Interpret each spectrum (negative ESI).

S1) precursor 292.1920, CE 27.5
236.105 : 57
221.154 : 73
220.146 : 41
200.129 : 51 = C10H18NO3- (C7H8 lost)
157.143 : 45
156.139 : 999 = C9H18NO-
59.014 : 37
Assignment: [M-H]- of C17H27NO3, probably Nonivamide, CCCCCCCCC(=O)NCc1ccc(O)c(OC)c1. Class: Phenols. (p = 0.74).
Structure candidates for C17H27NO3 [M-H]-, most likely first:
  Nonivamide, CCCCCCCCC(=O)NCc1ccc(O)c(OC)c1 74%
  Nordihydrocapsaicin, COc1cc(CNC(=O)CCCCCC(C)C)ccc1O 16%
  not listed 10%

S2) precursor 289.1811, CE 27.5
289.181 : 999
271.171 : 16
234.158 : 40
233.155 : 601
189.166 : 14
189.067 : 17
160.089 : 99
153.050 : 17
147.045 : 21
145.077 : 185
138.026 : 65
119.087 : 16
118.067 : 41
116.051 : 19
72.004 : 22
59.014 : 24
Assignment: No formula scored well. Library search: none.

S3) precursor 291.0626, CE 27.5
291.062 : 25 = precursor
273.052 : 63 = C13H9N2O5- (H2O lost)
255.041 : 43 = C13H7N2O4- (2 H2O lost)
229.062 : 67 = C12H9N2O3- (CH2O3 lost)
201.031 : 24
185.036 : 22
176.055 : 36
175.051 : 999 = C9H7N2O2-
148.041 : 40 = C8H6NO2-
92.051 : 20
71.014 : 24
59.014 : 28
Assignment: Best ion formula, uncertain: C13H11N2O6-. (p = 0.78).

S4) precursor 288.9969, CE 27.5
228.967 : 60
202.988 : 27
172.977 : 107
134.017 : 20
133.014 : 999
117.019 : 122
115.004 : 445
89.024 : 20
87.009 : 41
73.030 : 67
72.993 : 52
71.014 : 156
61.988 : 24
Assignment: Formula candidates: C6H10O11P- (score 0.85, explains 68%). Top candidate: [M-H]- of C6H11O11P. If C6H10O11P-: fragments: 133.014 C4H5O5-, 117.019 C4H5O4-, 115.004 C4H3O4-, 87.009 C3H3O3-, 73.030 C3H5O2-, 72.993 C2HO3-, 71.014 C3H3O2-. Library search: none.

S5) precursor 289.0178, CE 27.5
289.018 : 37 = precursor
228.983 : 31
202.987 : 56
186.974 : 47 = C2H3O10-
184.977 : 43
146.046 : 53
142.967 : 22
134.018 : 36
133.014 : 999 = C4H5O5-
115.004 : 389 = C4H3O4-
102.056 : 23
87.009 : 40 = C3H3O3-
78.959 : 51
72.993 : 56 = C2HO3-
71.014 : 118 = C3H3O2-
70.060 : 22
Assignment: Best ion formula, uncertain: C10H9O10-. (p = 0.56).
Structure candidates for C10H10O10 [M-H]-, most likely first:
  O=CCC1(O)CC(=O)OC(C(=O)O)CC(=O)OOC1=O 9%
  1,4,7,10,13-pentaoxacyclopentadecane-2,5,8,11,14-pentone, O=C1COC(=O)COC(=O)COC(=O)COC(=O)CO1 4%
  not listed 87%

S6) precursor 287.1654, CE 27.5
287.165 : 999 = precursor
231.140 : 60 = C15H19O2- (C3H4O lost)
160.090 : 20
147.082 : 24
143.050 : 21
140.054 : 27
125.097 : 107 = C8H13O-
125.030 : 26
121.066 : 23
118.074 : 32
117.071 : 989 = C9H9-
116.929 : 26
115.921 : 20
115.055 : 66 = C9H7-
102.048 : 43
99.926 : 43
59.014 : 54 = C2H3O2-
Assignment: A weak lead: FA 18:6;O, C18H24O3, [M-H]-. (p = 0.67).

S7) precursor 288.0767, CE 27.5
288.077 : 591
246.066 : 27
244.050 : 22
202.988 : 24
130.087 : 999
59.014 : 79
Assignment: By mass alone: 130.087 C6H12NO2-, 59.014 C2H3O2-. Formula candidates: C8H20NO6P2- (score 0.41, explains 57%). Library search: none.

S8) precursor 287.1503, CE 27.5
287.150 : 999 = precursor
269.139 : 193 = C14H21O5- (H2O lost)
251.129 : 37 = C14H19O4- (2 H2O lost)
243.079 : 23
225.150 : 50 = C13H21O3- (CH2O3 lost)
207.139 : 79 = C13H19O2- (CH4O4 lost)
169.087 : 17 = C9H13O3-
160.007 : 20
145.051 : 78 = C6H9O4-
141.092 : 154 = C8H13O2-
123.082 : 57 = C8H11O-
115.040 : 40 = C5H7O3-
101.061 : 23 = C5H9O2-
99.045 : 17 = C5H7O2-
97.029 : 39 = C5H5O2-
83.050 : 39 = C5H7O-
78.959 : 28
73.030 : 107 = C3H5O2-
71.050 : 35 = C4H7O-
71.014 : 154 = C3H3O2-
59.014 : 146 = C2H3O2-
57.976 : 16
Assignment: Likely the lipid FA 14:2;O4 (C14H24O6, [M-H]-). (p = 0.79).

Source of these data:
Source given for the study: Raphanus sativus
MS platform: Q Exactive
Title: Reference metabolome of Raphanus sativus, several tissues, redundant spectra removed
